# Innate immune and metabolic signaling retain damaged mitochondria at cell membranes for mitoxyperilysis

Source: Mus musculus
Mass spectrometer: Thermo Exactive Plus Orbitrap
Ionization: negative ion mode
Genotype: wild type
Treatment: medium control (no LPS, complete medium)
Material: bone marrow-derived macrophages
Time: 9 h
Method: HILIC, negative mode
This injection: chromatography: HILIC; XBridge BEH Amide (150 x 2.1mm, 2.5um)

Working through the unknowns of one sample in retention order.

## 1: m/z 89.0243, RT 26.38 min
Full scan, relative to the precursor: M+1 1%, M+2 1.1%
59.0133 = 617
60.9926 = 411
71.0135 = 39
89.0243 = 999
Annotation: Ion C3H5O3-, likely [M-H]- of C3H6O3; structure open. (p = 0.89).
Candidates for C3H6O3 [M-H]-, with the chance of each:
3-hydroxypropionic acid, O=C(O)CCO 0.49
Dihydroxyacetone, O=C(CO)CO 0.14
oxetane-2,2-diol, OC1(O)CCO1 0.03
none of these 0.34
Assigned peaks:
59.0133 = C2H3O2- loss of CH2O
60.9926 = CHO3- loss of C2H4
71.0135 = C3H3O2- loss of H2O
89.0243 = C3H5O3- precursor

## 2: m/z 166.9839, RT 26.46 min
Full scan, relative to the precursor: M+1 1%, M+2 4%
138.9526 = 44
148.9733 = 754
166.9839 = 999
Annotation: Reads as iron adduct ion (FeC3H11O2S-). This scan alone may not settle the call. (p = 0.80)

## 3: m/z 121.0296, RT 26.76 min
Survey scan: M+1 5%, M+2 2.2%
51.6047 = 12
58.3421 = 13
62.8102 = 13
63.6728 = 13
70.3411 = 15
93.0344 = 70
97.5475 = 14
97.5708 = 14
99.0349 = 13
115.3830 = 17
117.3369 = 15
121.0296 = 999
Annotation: Ion formula C7H5O2-; adduct and structure open. This scan alone may not settle the call.

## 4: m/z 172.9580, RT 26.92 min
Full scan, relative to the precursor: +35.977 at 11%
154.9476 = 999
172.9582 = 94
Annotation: Likely inorganic or metal-containing ion. (p = 0.80)

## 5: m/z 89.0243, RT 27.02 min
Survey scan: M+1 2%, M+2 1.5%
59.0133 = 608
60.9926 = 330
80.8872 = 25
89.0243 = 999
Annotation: Ion C3H5O3-, likely [M-H]- of C3H6O3; structure open. (p = 0.75).
Candidates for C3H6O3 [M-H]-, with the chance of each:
3-hydroxypropionic acid, O=C(O)CCO 0.14
oxetane-2,2-diol, OC1(O)CCO1 0.08
Methoxyacetic acid, COCC(=O)O 0.06
2-methyloxirane-2,3-diol, CC1(O)OC1O 0.06
2-(hydroxymethyl)oxiran-2-ol, OCC1(O)CO1 0.05
none of these 0.61
Assigned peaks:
59.0133 = C2H3O2- loss of CH2O
60.9926 = CHO3- loss of C2H4
89.0243 = C3H5O3- precursor

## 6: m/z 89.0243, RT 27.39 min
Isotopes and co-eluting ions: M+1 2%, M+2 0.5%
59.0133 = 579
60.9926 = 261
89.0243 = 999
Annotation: Ion C3H5O3-, likely [M-H]- of C3H6O3; structure open. (p = 0.89).
Candidates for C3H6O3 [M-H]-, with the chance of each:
3-hydroxypropionic acid, O=C(O)CCO 0.49
Dihydroxyacetone, O=C(CO)CO 0.14
oxetane-2,2-diol, OC1(O)CCO1 0.03
none of these 0.34
Assigned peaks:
59.0133 = C2H3O2- loss of CH2O
60.9926 = CHO3- loss of C2H4
89.0243 = C3H5O3- precursor

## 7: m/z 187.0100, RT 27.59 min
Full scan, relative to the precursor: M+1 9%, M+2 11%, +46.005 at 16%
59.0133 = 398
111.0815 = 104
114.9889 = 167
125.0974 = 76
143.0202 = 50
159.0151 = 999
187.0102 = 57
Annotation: Mass differences fit CO to 159.0151. Formula: undetermined. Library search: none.

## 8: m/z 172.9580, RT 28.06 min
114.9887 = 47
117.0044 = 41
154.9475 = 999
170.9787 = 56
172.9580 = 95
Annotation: Likely inorganic or metal-containing ion. (p = 0.80)

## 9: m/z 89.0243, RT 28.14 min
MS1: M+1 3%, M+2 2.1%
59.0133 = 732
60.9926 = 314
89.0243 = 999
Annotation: Ion C3H5O3-, likely [M-H]- of C3H6O3; structure open. (p = 0.86).
Candidates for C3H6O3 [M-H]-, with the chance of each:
oxetane-2,2-diol, OC1(O)CCO1 0.07
Methoxyacetic acid, COCC(=O)O 0.04
2-methyloxirane-2,3-diol, CC1(O)OC1O 0.03
Glyceraldehyde, O=CC(O)CO 0.03
none of these 0.83
Assigned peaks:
59.0133 = C2H3O2- loss of CH2O
60.9926 = CHO3- loss of C2H4
89.0243 = C3H5O3- precursor

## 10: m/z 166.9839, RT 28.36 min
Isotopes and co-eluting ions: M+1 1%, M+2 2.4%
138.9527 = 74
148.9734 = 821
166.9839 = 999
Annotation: Reads as iron adduct ion (FeC3H11O2S-). This scan alone may not settle the call. (p = 0.80)

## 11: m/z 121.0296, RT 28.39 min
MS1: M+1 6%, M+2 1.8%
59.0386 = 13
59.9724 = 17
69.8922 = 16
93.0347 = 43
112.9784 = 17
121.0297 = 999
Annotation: Ion C7H5O2-, likely [M-H]- of C7H6O2; structure open.

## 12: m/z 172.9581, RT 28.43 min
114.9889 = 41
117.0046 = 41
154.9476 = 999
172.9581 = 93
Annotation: Likely inorganic or metal-containing ion. (p = 0.80)

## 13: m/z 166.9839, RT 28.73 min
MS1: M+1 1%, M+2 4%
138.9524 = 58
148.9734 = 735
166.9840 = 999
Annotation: Reads as iron adduct ion (FeC3H11O2S-). This scan alone may not settle the call. (p = 0.80)

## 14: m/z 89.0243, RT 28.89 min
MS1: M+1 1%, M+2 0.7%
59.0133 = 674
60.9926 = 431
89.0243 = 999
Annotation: Ion C3H5O3-, likely [M-H]- of C3H6O3; structure open. This scan alone may not settle the call. (p = 0.82).
Candidates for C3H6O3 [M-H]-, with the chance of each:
3-hydroxypropionic acid, O=C(O)CCO 0.26
Methoxyacetic acid, COCC(=O)O 0.08
oxetane-2,2-diol, OC1(O)CCO1 0.07
none of these 0.59
Assigned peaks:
59.0133 = C2H3O2- loss of CH2O
60.9926 = CHO3- loss of C2H4
89.0243 = C3H5O3- precursor

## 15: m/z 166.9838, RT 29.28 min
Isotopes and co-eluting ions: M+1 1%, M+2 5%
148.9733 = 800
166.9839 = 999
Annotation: Likely inorganic or metal-containing ion. (p = 0.65)
